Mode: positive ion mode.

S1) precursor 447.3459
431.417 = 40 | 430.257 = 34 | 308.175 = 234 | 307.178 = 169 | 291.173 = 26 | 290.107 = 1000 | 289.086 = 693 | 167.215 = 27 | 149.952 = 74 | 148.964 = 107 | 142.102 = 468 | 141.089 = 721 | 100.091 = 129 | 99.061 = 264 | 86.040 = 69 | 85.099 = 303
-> Best ion formula, uncertain: C28H47O4+. This scan alone may not settle the call. Much of the strong signal is not assigned to this ion. Retention time: 16.0 min.

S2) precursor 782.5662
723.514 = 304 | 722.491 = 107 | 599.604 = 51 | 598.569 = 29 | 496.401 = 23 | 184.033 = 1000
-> Best ion formula, uncertain: C44H81NO8P+. This scan alone may not settle the call. Retention time: 18.7 min.

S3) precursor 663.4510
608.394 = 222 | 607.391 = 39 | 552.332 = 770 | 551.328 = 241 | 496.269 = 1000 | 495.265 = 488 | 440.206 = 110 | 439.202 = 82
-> [M+H]+ of C42H63O4P, probably Tris(2,4-di-tert-butylphenyl)phosphate, CC(C)(C)c1ccc(OP(=O)(Oc2ccc(C(C)(C)C)cc2C(C)(C)C)Oc2ccc(C(C)(C)C)cc2C(C)(C)C)c(C(C)(C)C)c1. Retention time: 21.2 min.

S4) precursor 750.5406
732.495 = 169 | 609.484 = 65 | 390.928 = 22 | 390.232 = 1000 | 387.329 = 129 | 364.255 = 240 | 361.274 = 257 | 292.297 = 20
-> Best ion formula, uncertain: C43H77NO7P+. Class: Glycerophospholipids. Retention time: 20.1 min.
Assigned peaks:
  361.274 C23H37O3+
  609.484 C33H70O7P+ (loss of C10H7N)

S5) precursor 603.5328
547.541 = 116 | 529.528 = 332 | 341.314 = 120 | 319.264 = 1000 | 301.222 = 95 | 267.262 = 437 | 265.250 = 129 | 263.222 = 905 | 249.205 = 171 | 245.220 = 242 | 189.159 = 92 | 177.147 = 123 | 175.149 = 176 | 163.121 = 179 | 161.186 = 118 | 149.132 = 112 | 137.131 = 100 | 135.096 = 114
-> Best ion formula, uncertain: C39H71O4+. Retention time: 17.1 min.

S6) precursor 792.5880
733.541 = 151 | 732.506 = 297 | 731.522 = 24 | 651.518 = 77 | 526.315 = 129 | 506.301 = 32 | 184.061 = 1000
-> Likely the lipid PC 38:4 (C46H84NO8P, [M+H-H2O]+). Retention time: 19.9 min.
Assigned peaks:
  184.061 C8H10NO4+
  732.506 C43H73O7P+•
  733.541 C43H76NO6P+•

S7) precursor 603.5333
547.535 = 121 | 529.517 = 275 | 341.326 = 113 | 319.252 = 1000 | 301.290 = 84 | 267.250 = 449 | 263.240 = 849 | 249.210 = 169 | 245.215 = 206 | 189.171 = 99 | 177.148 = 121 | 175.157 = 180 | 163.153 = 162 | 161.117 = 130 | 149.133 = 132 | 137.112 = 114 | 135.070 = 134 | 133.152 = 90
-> Best ion formula, uncertain: C39H71O4+. Much of the strong signal is not assigned to this ion. Retention time: 17.3 min.

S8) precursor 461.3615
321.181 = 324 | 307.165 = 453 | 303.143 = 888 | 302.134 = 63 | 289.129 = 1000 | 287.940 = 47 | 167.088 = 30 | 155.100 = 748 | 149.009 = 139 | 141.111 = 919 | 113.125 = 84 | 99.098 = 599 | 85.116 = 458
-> The ion is C29H49O4+. This scan alone may not settle the call. Much of the strong signal is not assigned to this ion. Retention time: 16.3 min.

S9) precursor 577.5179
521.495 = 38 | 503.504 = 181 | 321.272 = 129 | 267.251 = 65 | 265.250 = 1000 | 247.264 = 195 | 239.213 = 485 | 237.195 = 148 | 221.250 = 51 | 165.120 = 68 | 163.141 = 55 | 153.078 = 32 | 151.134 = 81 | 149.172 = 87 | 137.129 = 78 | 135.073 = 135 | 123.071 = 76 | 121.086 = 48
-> Best ion formula, uncertain: C37H69O4+. Much of the strong signal is not assigned to this ion. Retention time: 16.6 min.

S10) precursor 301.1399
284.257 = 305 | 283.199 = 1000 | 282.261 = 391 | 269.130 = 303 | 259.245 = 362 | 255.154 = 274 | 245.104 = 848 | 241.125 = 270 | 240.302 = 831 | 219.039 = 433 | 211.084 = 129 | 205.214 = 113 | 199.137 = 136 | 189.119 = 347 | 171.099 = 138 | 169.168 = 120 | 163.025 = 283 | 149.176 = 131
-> Best ion formula, uncertain: C16H22NaO4+. This scan alone may not settle the call. Retention time: 17.7 min.

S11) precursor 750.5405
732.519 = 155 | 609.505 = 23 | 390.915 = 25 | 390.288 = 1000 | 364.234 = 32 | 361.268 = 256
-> Best ion formula, uncertain: C43H77NO7P+. Retention time: 20.2 min.

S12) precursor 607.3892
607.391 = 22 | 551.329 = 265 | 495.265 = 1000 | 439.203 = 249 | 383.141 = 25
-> Ion C38H56O4P+, likely [M+H]+ of C38H55O4P; structure open. Class: Organic phosphoric acids and derivatives. Retention time: 20.9 min.
Structure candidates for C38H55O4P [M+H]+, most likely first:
  0.16 CC(C)(C)c1ccc(OP(=O)(Oc2ccc(C(C)(C)C)cc2C(C)(C)C)Oc2ccc(C(C)(C)C)cc2C(C)(C)C)cc1 (in silico)
  0.04 (2-tert-butylphenyl) bis(2,4-ditert-butylphenyl) phosphate, CC(C)(C)c1ccc(OP(=O)(Oc2ccccc2C(C)(C)C)Oc2ccc(C(C)(C)C)cc2C(C)(C)C)c(C(C)(C)C)c1
  0.80 none of these
Assigned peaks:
  439.203 C26H32O4P+ (loss of C12H24)
  495.265 C30H40O4P+ (loss of C8H16)
  551.329 C34H48O4P+ (loss of C4H8)
  607.391 C38H56O4P+ (precursor)

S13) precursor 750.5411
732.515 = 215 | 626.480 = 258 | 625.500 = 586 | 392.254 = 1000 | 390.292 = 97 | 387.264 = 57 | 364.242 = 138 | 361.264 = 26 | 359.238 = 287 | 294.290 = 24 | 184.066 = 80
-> Best ion formula, uncertain: C43H77NO7P+. This scan alone may not settle the call. Retention time: 20.7 min.

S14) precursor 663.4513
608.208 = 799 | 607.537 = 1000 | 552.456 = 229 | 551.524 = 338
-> The ion is C42H64O4P+. This scan alone may not settle the call. Much of the strong signal is not assigned to this ion. Retention time: 20.8 min.

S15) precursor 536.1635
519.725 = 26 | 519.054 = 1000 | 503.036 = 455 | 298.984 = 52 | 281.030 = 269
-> Reads as siloxane background ion. This scan alone may not settle the call. Retention time: 18.6 min.

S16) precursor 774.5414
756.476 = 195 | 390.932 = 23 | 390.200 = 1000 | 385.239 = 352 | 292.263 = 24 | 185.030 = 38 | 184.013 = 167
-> The ion is C45H77NO7P+. This scan alone may not settle the call. Retention time: 19.6 min.

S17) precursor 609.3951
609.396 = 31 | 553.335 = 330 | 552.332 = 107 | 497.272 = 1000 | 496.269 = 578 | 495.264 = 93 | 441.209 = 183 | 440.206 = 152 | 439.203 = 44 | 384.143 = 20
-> Best ion formula, uncertain: C38H56O4P+. The selected precursor is its M+2 isotope peak. Retention time: 21.0 min.

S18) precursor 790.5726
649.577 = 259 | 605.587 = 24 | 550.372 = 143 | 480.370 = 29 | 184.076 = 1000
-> Ion C46H81NO7P+, likely [M+H]+ of C46H80NO7P; structure open. Class: Glycerophospholipids. Retention time: 18.9 min.
Assigned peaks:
  184.076 C12H10NO+

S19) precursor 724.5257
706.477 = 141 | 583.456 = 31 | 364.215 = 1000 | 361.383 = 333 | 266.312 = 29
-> The ion is C41H75NO7P+. This scan alone may not settle the call. Retention time: 19.9 min.
Assigned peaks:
  361.383 C26H49+
  364.215 C21H33O3P+•

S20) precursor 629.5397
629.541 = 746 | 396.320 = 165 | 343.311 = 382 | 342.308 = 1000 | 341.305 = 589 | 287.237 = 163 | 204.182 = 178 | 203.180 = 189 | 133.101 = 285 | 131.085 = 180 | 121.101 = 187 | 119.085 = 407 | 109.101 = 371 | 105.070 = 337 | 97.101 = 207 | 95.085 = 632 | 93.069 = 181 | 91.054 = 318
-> Best ion formula, uncertain: C41H71O4+. Class: Glycerolipids. The selected precursor is its M+2 isotope peak. Retention time: 16.9 min.

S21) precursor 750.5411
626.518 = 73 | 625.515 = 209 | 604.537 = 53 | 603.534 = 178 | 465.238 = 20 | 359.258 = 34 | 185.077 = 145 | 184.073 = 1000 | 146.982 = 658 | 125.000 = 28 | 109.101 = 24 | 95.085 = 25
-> Best ion formula, uncertain: C43H77NO7P+. Retention time: 20.7 min.
Assigned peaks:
  184.073 C5H15NO4P+
  603.534 C39H71O4+ (loss of C4H6NO3P)

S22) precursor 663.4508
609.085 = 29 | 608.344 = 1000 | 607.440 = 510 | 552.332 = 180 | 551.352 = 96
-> The ion is C42H64O4P+. This scan alone may not settle the call. Much of the strong signal is not assigned to this ion. Retention time: 21.0 min.

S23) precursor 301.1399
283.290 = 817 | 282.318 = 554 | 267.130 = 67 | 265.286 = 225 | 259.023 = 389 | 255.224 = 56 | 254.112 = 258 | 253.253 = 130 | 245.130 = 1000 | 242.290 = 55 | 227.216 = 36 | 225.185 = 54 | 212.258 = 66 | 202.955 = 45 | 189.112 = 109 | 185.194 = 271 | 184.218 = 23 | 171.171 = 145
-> Best ion formula, uncertain: C16H22NaO4+. This scan alone may not settle the call. Retention time: 17.9 min.

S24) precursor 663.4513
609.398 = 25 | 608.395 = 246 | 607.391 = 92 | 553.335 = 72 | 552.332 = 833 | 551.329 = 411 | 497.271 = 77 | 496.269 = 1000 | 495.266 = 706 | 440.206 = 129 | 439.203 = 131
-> [M+H]+ of C42H63O4P, probably Tris(2,4-di-tert-butylphenyl)phosphate, CC(C)(C)c1ccc(OP(=O)(Oc2ccc(C(C)(C)C)cc2C(C)(C)C)Oc2ccc(C(C)(C)C)cc2C(C)(C)C)c(C(C)(C)C)c1. Retention time: 20.8 min.

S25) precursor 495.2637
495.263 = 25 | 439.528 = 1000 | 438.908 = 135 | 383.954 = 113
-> The ion is C30H40O4P+. This scan alone may not settle the call. Much of the strong signal is not assigned to this ion. Retention time: 20.9 min.

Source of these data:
Organism: Homo sapiens
Material: plasma
Method: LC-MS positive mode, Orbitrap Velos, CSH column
Extract: modified Folch chloroform/methanol
Study: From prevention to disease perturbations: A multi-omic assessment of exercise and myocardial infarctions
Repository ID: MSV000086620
